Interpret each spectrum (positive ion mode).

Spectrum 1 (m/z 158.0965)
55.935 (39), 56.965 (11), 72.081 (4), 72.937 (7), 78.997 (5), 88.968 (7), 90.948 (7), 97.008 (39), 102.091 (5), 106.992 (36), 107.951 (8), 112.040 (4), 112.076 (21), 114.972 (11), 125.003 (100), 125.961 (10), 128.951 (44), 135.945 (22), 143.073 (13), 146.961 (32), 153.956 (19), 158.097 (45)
Best ion formula, uncertain: C11H12N+. Possibly formed in the source. Much of the strong signal is not assigned to this ion. RT = 104 s

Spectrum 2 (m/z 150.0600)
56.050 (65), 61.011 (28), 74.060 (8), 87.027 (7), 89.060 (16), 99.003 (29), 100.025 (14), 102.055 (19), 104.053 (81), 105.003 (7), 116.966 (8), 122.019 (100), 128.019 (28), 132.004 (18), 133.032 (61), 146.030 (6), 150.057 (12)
C5H12NO2S+; most likely C5H11NO2S as [M+H]+. No structure assigned. Likely class: Carboxylic acids and derivatives. RT = 103 s.
Fragment ions: 133.032: C5H9O2S+; 104.053: C4H10NS+; 102.055: C4H8NO2+; 89.060: C4H9O2+; 87.027: C4H7S+; 74.060: C3H8NO+; 61.011: C2H5S+; 56.050: C3H6N+

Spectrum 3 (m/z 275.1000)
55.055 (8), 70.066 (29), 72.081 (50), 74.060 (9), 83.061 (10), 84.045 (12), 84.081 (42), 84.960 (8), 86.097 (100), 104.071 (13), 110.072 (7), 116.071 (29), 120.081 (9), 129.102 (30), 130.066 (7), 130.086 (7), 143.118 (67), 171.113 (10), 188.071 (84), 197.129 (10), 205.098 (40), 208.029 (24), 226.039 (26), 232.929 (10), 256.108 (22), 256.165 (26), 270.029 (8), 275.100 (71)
Best ion formula, uncertain: C12H16N2NaO4+. RT = 103 s.
Fragment ions: 275.100: precursor; 205.098: C11H13N2O2+; 188.071: C11H10NO2+; 171.113: C8H15N2O2+; 130.086: C6H12NO2+; 130.066: C9H8N+; 129.102: C6H13N2O+; 120.081: C8H10N+; 116.071: C5H10NO2+; 104.071: C4H10NO2+; 86.097: C5H12N+; 84.081: C5H10N+; 84.045: C4H6NO+; 83.061: C4H7N2+; 74.060: C3H8NO+; 72.081: C4H10N+; 70.066: C4H8N+; 55.055: C4H7+

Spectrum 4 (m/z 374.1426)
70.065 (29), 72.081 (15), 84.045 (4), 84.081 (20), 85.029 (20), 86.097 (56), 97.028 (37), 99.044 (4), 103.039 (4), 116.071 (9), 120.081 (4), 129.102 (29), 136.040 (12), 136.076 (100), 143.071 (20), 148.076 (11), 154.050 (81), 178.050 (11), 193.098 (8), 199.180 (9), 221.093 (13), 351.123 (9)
Best ion formula, uncertain: C16H24NO9+. This scan alone may not settle the call. RT = 105 s.
Fragment ions: 178.050: C9H8NO3+; 154.050: C7H8NO3+; 143.071: C7H11O3+; 103.039: C4H7O3+; 99.044: C5H7O2+; 97.028: C5H5O2+; 85.029: C4H5O2+

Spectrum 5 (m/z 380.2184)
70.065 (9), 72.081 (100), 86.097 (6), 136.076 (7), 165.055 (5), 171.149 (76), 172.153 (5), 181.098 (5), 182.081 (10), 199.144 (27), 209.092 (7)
Likely Val-Val-Tyr, CC(C)C(N)C(=O)NC(C(=O)NC(Cc1ccc(O)cc1)C(=O)O)C(C)C or a close isomer (C19H29N3O5, [M+H]+). Likely class: Polypeptides. RT = 105 s.
Chance of each structure for C19H29N3O5 [M+H]+: Val-Val-Tyr, CC(C)C(N)C(=O)NC(C(=O)NC(Cc1ccc(O)cc1)C(=O)O)C(C)C 0.71; none of these 0.29
Fragment ions: 209.092: C10H13N2O3+; 199.144: C10H19N2O2+; 182.081: C9H12NO3+; 181.098: C9H13N2O2+; 171.149: C9H19N2O+; 165.055: C9H9O3+; 136.076: C8H10NO+; 86.097: C5H12N+; 72.081: C4H10N+; 70.065: C4H8N+

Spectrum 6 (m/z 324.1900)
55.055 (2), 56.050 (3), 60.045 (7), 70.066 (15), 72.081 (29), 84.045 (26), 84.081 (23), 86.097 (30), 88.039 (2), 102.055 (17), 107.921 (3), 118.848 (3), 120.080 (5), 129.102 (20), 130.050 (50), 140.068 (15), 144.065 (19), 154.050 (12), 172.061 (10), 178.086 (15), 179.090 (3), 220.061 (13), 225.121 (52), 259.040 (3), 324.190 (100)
Best ion formula, uncertain: C14H27N3NaO4+. Another ion of the same compound would help confirm this. RT = 105 s.
Fragment ions: 324.190: precursor; 225.121: C9H18N2NaO3+; 178.086: C10H12NO2+; 172.061: C7H10NO4+; 154.050: C7H8NO3+; 144.065: C6H10NO3+; 140.068: C5H11NNaO2+; 130.050: C5H8NO3+; 129.102: C6H13N2O+; 120.080: C8H10N+; 102.055: C4H8NO2+; 88.039: C3H6NO2+; 86.097: C5H12N+; 84.081: C5H10N+; 84.045: C4H6NO+; 72.081: C4H10N+; 70.066: C4H8N+; 60.045: C2H6NO+; 56.050: C3H6N+; 55.055: C4H7+

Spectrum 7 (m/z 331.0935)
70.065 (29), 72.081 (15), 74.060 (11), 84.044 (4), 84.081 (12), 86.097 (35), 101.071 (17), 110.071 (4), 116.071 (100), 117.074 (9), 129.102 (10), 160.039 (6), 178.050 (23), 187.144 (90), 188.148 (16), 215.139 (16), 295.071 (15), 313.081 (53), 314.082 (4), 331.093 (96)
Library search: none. Candidate ion formulas, none certain: C11H20N2NaO6S+ 0.39. Neutral losses: 2 H2O to 295.071. Small ions: 129.102 C6H13N2O+, 116.071 C5H10NO2+, 101.071 C4H9N2O+, 86.097 C5H12N+, 84.081 C5H10N+, 74.060 C3H8NO+, 72.081 C4H10N+, 70.065 C4H8N+. RT = 101 s

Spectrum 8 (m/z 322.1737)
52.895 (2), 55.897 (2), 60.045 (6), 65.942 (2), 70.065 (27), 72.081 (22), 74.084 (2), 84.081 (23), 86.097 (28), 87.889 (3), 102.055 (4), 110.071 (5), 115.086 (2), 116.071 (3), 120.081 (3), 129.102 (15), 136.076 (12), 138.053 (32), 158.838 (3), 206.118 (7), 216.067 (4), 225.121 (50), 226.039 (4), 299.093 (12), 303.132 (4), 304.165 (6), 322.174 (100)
C14H25N3NaO4+; most likely C14H25N3O4 as [M+Na]+. No structure assigned. RT = 99 s.
Chance of each structure for C14H25N3O4 [M+Na]+: Leu-Ala-Pro, CC(C)CC(N)C(=O)NC(C)C(=O)N1CCCC1C(=O)O 0.16; Ile-Ala-Pro, CCC(C)C(N)C(=O)NC(C)C(=O)N1CCCC1C(=O)O 0.15; none of these 0.69
Fragment ions: 322.174: precursor; 225.121: C9H18N2NaO3+; 206.118: C12H16NO2+; 138.053: C5H9NNaO2+; 136.076: C8H10NO+; 129.102: C6H13N2O+; 120.081: C8H10N+; 116.071: C5H10NO2+; 115.086: C5H11N2O+; 110.071: C5H8N3+; 102.055: C4H8NO2+; 86.097: C5H12N+; 84.081: C5H10N+; 72.081: C4H10N+; 70.065: C4H8N+; 60.045: C2H6NO+

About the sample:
Organism or sample type: Homo sapiens
Instrument: Q Exactive
Preparation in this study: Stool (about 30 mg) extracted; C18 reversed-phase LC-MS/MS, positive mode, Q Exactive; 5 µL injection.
Clinical group: inflammatory bowel disease
Method: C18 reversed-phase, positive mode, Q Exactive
Material: feces
Study: SEED - Hyperbaric
Repository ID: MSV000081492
